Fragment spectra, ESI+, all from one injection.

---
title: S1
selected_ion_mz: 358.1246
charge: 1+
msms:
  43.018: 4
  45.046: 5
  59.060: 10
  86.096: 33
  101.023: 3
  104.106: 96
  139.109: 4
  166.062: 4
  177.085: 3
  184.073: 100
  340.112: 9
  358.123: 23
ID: Fragment formulas: 184.073 C5H15NO4P+, 104.106 C5H14NO+. A weak lead: LPC 4:1;O2, C12H24NO9P, [M+H]+. tR 11.3 min.

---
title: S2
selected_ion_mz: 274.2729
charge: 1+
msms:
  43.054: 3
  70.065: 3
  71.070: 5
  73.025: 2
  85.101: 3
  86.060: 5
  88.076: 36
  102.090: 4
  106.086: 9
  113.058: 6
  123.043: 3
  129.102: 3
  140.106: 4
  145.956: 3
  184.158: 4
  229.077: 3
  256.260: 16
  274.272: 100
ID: [M+H]+ of C16H35NO2; a weak lead is Lauryldiethanolamine, CCCCCCCCCCCCN(CCO)CCO or something close to it. tR 11.3 min.
Chance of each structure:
- Lauryldiethanolamine, CCCCCCCCCCCCN(CCO)CCO as [M+H]+ 0.34
- Palmitic acid, CCCCCCCCCCCCCCCC(=O)O as [M+NH4]+ 0.30
- not listed 0.36

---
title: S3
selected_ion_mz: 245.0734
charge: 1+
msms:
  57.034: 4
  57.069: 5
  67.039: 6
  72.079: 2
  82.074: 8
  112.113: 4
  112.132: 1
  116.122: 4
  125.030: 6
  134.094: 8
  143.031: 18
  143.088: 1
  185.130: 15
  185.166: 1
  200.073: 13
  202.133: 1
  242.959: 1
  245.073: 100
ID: Fragments with one fitting formula: 57.034 C3H5O+. tR 11.3 min.

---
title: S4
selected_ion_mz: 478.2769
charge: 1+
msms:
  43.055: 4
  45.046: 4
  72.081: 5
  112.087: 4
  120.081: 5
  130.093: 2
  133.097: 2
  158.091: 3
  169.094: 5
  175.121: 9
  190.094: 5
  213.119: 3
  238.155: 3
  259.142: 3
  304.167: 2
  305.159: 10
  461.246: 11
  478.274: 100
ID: Assigned ions: 238.155 C12H20N3O2+, 190.094 C5H12N5O3+, 120.081 C8H10N+, 112.087 C5H10N3+, 72.081 C4H10N+, 43.055 C3H7+. Tentative composition C22H36N7O5+. tR 11.5 min.

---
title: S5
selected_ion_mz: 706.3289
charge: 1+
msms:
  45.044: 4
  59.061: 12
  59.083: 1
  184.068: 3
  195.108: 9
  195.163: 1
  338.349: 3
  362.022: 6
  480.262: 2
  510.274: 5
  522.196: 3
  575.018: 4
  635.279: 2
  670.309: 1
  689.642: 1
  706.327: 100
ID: Ion C29H49KN9O9+, likely [M+K]+ of C29H49N9O9; structure open. Another ion of the same compound would help confirm this. tR 11.6 min.

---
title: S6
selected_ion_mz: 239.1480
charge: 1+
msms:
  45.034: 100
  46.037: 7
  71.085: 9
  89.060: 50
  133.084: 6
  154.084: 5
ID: Fragments: 89.060 C4H9O2+, 71.085 C5H11+, 45.034 C2H5O+. [M+H]+ of C10H22O6; probably pentaethylene glycol, OCCOCCOCCOCCOCCO or a near isomer. Likely class: Organooxygen compounds. tR 11.6 min.
Chance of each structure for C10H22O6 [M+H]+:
- pentaethylene glycol, OCCOCCOCCOCCOCCO 0.33
- not listed 0.67

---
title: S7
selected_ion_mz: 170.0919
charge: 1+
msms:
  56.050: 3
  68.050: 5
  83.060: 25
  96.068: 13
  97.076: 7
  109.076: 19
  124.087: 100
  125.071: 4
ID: Neutral losses: CH2O2 to 124.087. Likely 1-Methyl-L-histidine, Cn1cnc(CC(N)C(=O)O)c1 (C7H11N3O2, [M+H]+). Likely class: Carboxylic acids and derivatives. tR 12.0 min.
Chance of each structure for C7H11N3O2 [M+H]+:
- 1-Methyl-L-histidine, Cn1cnc(CC(N)C(=O)O)c1 0.88
- not listed 0.12

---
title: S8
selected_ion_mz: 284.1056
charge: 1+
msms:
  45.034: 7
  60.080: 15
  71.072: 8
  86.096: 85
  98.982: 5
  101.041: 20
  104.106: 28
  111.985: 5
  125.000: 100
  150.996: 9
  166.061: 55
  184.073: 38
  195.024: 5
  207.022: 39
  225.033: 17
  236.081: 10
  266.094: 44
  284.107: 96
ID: Neutral losses: H2O to 266.094, C3H9N to 225.033. Fragments with one fitting formula: 104.106 C5H14NO+, 86.096 C5H12N+, 60.080 C3H10N+, 45.034 C2H5O+. tR 12.3 min.

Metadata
Sample origin: Homo sapiens
Mass spectrometer: 6545 Q-TOF LC/MS
Study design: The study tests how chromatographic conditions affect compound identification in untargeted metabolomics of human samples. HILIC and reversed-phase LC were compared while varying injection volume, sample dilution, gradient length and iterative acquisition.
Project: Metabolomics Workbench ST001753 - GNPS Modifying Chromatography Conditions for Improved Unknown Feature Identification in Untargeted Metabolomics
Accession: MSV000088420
